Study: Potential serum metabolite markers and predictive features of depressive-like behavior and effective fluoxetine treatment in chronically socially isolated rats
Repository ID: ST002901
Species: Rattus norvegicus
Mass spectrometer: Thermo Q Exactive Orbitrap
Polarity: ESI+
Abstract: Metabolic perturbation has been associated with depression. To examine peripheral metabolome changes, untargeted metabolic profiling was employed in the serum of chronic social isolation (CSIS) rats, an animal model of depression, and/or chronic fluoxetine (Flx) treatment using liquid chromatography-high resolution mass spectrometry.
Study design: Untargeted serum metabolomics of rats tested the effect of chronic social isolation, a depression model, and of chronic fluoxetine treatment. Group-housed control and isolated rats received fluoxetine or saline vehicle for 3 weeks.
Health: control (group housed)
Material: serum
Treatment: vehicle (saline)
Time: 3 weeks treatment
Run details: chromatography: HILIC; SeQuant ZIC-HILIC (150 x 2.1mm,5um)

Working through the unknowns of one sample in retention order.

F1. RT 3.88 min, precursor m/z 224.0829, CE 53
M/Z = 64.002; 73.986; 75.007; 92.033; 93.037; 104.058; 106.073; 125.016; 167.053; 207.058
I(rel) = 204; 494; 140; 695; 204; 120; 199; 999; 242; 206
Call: Ion formula probably C12H15ClNO+. The spectrum may be mixed.

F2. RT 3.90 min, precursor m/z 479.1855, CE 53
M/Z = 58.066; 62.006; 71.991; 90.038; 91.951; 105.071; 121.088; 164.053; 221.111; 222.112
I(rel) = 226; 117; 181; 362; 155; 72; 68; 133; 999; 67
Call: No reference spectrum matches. Formula: undetermined.

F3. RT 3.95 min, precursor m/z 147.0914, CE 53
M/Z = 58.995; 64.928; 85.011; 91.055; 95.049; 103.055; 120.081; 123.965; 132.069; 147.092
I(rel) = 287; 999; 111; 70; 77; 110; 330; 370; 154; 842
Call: Ion formula probably C9H11N2+. Much of the strong signal is not assigned to this ion.

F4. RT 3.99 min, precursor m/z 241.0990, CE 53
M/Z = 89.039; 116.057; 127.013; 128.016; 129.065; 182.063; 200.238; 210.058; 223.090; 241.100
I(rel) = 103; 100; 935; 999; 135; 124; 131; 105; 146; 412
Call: Likely iron adduct ion: FeC10H21N2O+.

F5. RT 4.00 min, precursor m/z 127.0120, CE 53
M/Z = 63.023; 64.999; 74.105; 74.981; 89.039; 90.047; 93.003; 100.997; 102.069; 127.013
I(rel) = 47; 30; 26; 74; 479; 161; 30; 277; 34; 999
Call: Ion formula probably C7H6Cl+. The selected precursor is its M+2 isotope peak.

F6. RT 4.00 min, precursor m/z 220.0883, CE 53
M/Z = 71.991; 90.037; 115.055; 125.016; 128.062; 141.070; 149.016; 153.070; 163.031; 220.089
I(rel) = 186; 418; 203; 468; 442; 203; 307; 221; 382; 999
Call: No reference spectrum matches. Formula: undetermined.

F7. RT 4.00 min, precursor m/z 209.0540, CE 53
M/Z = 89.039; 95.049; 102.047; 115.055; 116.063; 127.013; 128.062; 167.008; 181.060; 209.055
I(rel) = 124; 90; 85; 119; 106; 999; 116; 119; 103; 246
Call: The ion is C12H12ClO+. The selected precursor is its M+2 isotope peak.

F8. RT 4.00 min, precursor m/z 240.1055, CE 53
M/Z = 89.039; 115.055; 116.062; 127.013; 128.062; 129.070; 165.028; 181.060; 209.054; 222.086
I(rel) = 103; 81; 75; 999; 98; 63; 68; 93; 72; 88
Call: Ion formula probably C13H17ClNO+. The selected precursor is its M+2 isotope peak. The spectrum may be mixed.

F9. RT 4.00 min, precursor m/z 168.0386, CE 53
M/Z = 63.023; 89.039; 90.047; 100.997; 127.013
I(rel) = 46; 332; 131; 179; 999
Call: The ion is C9H9ClN+. The selected precursor is its M+2 isotope peak.

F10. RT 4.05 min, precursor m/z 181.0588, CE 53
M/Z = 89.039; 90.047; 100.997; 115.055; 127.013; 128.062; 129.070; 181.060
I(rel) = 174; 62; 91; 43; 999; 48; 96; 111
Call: The ion is C11H12Cl+. The selected precursor is its M+2 isotope peak.

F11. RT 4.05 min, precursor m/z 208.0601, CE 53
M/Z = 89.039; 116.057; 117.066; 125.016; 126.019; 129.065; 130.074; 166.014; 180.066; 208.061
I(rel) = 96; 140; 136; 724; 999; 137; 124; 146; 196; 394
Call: The ion is C12H12ClO+. The selected precursor is its M+1 isotope peak.

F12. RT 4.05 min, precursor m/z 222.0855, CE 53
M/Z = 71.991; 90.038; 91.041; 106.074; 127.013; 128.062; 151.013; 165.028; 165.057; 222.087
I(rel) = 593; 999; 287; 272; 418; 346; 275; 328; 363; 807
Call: The ion is C13H15ClN+. The selected precursor is its M+2 isotope peak. The spectrum may be mixed.

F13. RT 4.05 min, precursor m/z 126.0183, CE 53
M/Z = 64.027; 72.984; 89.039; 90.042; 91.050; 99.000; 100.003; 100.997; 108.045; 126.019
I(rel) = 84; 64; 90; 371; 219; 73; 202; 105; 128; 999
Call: The ion is C7H6Cl+. The selected precursor is its M+1 isotope peak.

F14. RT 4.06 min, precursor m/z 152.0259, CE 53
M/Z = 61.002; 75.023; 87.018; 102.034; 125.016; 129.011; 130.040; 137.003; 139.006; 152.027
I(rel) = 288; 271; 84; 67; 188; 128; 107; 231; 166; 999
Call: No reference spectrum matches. Formula: undetermined. Mass differences fit HCN to 125.016.

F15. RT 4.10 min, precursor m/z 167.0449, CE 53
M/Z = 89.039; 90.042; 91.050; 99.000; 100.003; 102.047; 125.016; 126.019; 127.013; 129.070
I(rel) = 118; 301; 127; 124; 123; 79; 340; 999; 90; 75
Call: The ion is C9H9ClN+. The selected precursor is its M+1 isotope peak.

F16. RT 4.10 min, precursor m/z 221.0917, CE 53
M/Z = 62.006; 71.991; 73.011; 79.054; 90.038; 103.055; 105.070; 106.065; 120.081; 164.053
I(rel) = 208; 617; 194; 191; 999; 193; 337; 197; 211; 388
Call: Likely formula C12H14N2S ([M+H]+, ion C12H15N2S+). The selected precursor is its M+2 isotope peak. The spectrum may be mixed.

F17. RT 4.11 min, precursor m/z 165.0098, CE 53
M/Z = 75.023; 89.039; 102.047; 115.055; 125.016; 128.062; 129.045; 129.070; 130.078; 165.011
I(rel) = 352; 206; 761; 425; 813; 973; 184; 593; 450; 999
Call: Ion formula probably C9H6ClO+. This spectrum alone may not be enough to confirm it. The spectrum may be mixed.

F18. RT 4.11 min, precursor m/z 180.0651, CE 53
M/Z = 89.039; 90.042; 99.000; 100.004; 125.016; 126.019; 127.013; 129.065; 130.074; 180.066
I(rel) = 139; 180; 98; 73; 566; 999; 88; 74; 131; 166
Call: The ion is C11H12Cl+. The selected precursor is its M+1 isotope peak.

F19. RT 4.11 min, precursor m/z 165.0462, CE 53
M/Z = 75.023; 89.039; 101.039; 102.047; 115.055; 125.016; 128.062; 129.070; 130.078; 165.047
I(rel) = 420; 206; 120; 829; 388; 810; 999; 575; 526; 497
assignment = -; C7H5+ (C3H5Cl lost); C8H5+ (C2H5Cl lost); C8H6+•; C9H7+ (CH3Cl lost); C7H6Cl+ (C3H4 lost); -; C10H9+ (HCl lost); C10H10+•; precursor
Call: The ion is C10H10Cl+. The spectrum may be mixed.
Ranked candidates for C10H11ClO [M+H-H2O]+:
- 1-(4-chlorophenyl)cyclobutan-1-ol, OC1(c2ccc(Cl)cc2)CCC1: 0.15
- 1-(2-chlorophenyl)cyclobutan-1-ol, OC1(c2ccccc2Cl)CCC1: 0.05
- not listed: 0.80

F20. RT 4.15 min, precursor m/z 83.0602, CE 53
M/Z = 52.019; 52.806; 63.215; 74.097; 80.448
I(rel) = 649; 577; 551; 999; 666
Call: The ion is C4H7N2+. A better scan would help confirm this. Much of the strong signal is not assigned to this ion.

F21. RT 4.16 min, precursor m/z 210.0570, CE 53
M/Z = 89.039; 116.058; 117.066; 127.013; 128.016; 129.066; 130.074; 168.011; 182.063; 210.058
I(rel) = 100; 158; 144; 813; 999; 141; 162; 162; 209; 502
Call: Likely iron adduct ion: FeC9H16NO+. A better scan would help confirm this.

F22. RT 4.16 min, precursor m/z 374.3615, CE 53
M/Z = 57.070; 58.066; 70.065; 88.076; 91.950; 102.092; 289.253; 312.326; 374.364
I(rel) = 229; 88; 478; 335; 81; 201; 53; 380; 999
assignment = C4H9+; C3H8N+; C4H8N+; C4H10NO+; -; C5H12NO+; -; C20H42NO+ (C2H6O2 lost); precursor
Call: Ion formula probably C22H48NO3+.
Ranked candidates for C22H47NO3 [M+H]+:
- 2-[hexadecyl-[2-(2-hydroxyethoxy)ethyl]amino]ethanol, CCCCCCCCCCCCCCCCN(CCO)CCOCCO: 0.50
- not listed: 0.50

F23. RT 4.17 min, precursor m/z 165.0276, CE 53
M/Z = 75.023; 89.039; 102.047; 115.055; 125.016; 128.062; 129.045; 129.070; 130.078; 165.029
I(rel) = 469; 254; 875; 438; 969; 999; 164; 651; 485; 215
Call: Likely formula C10H7Cl ([M+H]+, ion C10H8Cl+). The selected precursor is its M+2 isotope peak. The spectrum may be mixed.

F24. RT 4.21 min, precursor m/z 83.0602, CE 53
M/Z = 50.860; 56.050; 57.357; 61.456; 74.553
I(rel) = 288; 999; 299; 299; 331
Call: The ion is C4H7N2+. A better scan would help confirm this. Much of the strong signal is not assigned to this ion.

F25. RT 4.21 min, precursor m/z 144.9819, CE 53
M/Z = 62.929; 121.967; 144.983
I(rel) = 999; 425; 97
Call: Reads as inorganic or metal-containing ion.

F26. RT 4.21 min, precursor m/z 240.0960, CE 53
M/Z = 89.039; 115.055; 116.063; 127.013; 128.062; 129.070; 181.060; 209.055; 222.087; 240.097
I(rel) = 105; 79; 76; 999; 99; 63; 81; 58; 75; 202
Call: The ion is C13H17ClNO+. The selected precursor is its M+2 isotope peak.

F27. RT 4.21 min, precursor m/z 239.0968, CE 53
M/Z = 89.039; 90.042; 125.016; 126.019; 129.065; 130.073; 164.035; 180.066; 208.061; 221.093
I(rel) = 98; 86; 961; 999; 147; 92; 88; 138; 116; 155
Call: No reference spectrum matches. Formula: undetermined. The spectrum may be mixed.

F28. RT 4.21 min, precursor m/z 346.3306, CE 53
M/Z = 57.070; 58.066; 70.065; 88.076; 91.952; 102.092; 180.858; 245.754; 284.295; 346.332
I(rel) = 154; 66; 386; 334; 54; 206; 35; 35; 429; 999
assignment = C4H9+; C3H8N+; C4H8N+; C4H10NO+; -; C5H12NO+; -; -; C18H38NO+ (C2H6O2 lost); precursor
Call: Tentatively 2-[2-(2-hydroxyethoxy)ethyl-tetradecylamino]ethanol, CCCCCCCCCCCCCCN(CCO)CCOCCO or a related isomer (C20H43NO3, [M+H]+).
Ranked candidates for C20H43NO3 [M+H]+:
- 2-[2-(2-hydroxyethoxy)ethyl-tetradecylamino]ethanol, CCCCCCCCCCCCCCN(CCO)CCOCCO: 0.51
- not listed: 0.49

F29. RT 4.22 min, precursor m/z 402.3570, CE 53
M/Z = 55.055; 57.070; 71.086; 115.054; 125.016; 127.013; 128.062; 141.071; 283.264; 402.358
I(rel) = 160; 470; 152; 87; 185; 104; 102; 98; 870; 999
assignment = C4H7+; C4H9+; C5H11+; C9H7+; -; -; -; -; C18H35O2+; precursor
Call: The ion is C23H48NO4+. A better scan would help confirm this.
Ranked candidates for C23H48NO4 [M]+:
- 2-hexadecanoyloxyethyl-bis(2-hydroxyethyl)-methylazanium, CCCCCCCCCCCCCCCC(=O)OCC[N+](C)(CCO)CCO: 0.33
- not listed: 0.67

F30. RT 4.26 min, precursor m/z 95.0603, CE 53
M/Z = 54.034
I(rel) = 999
assignment = C3H4N+ (C2H3N lost)
Call: The ion is C5H7N2+.

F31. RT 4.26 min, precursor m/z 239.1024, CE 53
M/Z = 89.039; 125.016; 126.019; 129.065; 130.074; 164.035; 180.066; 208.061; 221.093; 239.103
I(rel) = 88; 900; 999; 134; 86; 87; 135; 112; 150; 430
assignment = C7H5+; -; C5H4NO3+; -; -; C8H6NO3+ (C3H9NO lost); C9H10NO3+ (C2H5NO lost); C10H10NO4+ (CH5N lost); C11H13N2O3+ (H2O lost); precursor
Call: Ion formula probably C11H15N2O4+. A better scan would help confirm this.

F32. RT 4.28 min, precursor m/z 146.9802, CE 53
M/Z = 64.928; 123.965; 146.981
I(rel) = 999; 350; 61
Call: Reads as inorganic or metal-containing ion.

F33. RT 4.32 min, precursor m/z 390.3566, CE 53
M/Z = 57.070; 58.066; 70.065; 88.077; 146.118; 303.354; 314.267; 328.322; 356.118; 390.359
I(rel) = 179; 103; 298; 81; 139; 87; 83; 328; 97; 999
assignment = C4H9+; C3H8N+; C4H8N+; C4H10NO+; C7H16NO2+; -; -; C20H42NO2+ (C2H6O2 lost); -; precursor
Call: Ion formula probably C22H48NO4+.
Ranked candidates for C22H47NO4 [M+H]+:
- CCCCCCCCCCCCCCN(CCOCCO)CCOCCO: 0.13
- CCCCCCCCCCCCN(CCCOCCO)CCCOCCO: 0.06
- not listed: 0.81

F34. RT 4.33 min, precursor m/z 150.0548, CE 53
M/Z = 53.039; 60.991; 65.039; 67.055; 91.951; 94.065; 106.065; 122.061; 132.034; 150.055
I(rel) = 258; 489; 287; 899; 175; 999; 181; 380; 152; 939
assignment = C4H5+ (C4H3NO2 lost); -; C5H5+ (C3H3NO2 lost); C5H7+ (C3HNO2 lost); -; C6H8N+ (C2O2 lost); C7H8N+ (CO2 lost); C7H8NO+ (CO lost); -; precursor
Call: Likely Pyridoxal, Cc1ncc(CO)c(C=O)c1O (C8H9NO3, [M+H-H2O]+). Likely class: Pyridines and derivatives.
Ranked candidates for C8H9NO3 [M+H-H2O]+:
- Pyridoxal, Cc1ncc(CO)c(C=O)c1O: 0.74
- not listed: 0.26
